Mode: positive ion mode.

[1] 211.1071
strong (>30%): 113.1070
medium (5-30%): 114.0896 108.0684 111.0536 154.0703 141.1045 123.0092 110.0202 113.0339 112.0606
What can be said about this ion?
Ion C10H15N2O3+, likely [M+H]+ of C10H14N2O3; structure open. Estimated probability 0.72. Retention 4.7 min.
Annotated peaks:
  108.0684: C6H8N2+•
  111.0536: C5H7N2O+
  113.0339: C4H5N2O2+
  113.1070: C6H13N2+
  114.0896: C6H12NO+

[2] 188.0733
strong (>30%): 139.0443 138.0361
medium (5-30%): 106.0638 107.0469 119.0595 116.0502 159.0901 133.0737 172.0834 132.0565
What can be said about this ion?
Ion formula probably C8H14NO2S+. Estimated probability 0.63. Retention 5.0 min.
Annotated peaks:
  106.0638: C7H8N+
  138.0361: C7H8NS+
  139.0443: C7H9NS+•

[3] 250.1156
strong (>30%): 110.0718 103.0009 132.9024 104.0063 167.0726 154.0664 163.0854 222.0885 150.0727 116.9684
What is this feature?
Ion formula probably C10H17N3NaO3+. This ion alone may not settle the call. Much of the strong signal is not assigned to this ion. Retention 5.3 min.

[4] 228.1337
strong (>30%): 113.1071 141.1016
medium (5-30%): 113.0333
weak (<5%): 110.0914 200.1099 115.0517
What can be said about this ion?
Ion C10H18N3O3+, likely [M+H]+ of C10H17N3O3; structure open. Likely class: Carboxylic acids and derivatives. Estimated probability 0.75. Retention 5.4 min.
Annotated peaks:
  113.0333: C4H5N2O2+
  113.1071: C6H13N2+
  141.1016: C7H13N2O+
Ranked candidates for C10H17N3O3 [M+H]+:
  CC(C)CC1NC(=O)C(CC(N)=O)NC1=O: 10%
  Cordycedipeptide A, CCC(C)C1NC(=O)C(CC(N)=O)NC1=O: 8%
  other: 82%

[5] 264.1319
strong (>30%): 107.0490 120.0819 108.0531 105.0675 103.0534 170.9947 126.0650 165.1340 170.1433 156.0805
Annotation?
Low-mass fragments fit 126.0650 C5H8N3O+, 103.0534 C8H7+. Retention 5.7 min.

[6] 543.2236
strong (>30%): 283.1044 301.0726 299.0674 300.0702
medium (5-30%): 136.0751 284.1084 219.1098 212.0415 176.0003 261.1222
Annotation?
Likely cyclo(tyrosyl-prolyl), O=C1NC(Cc2ccc(O)cc2)C(=O)N2CCCC12 or a close isomer (C14H16N2O3, [2M+Na]+). This ion alone may not settle the call. Estimated probability 0.75. Retention 6.1 min.
Annotated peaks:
  136.0751: C8H10NO+
  212.0415: C9H7N3NaO2+
  219.1098: C10H16N2NaO2+
  300.0702: C13H13N2NaO5+•

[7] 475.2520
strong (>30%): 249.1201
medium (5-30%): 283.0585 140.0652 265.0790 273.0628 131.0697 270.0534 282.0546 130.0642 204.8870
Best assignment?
Ion C22H36N4NaO6+, likely [2M+Na]+ of C11H18N2O3; structure open. This ion alone may not settle the call. Estimated probability 0.81. Retention 6.5 min.
Annotated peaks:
  130.0642: C9H8N+
  131.0697: C6H11O3+
  249.1201: C11H18N2NaO3+

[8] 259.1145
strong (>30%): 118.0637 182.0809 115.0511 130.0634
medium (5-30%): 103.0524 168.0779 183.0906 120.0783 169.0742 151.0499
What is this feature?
Unassigned. Retention 6.6 min.

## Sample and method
Species named by the depositors: Environmental
Mass spectrometer: Agilent 6545 LC/Q-TOF
Study design: Ex vivo communities derived from human microbiome samples were incubated with a range of drugs to study microbial drug metabolism. Runs cover drug incubations in several donor communities and in GAM medium with each drug.
Treatment: CortisoneAcetate
Medium: GAM medium
Dataset: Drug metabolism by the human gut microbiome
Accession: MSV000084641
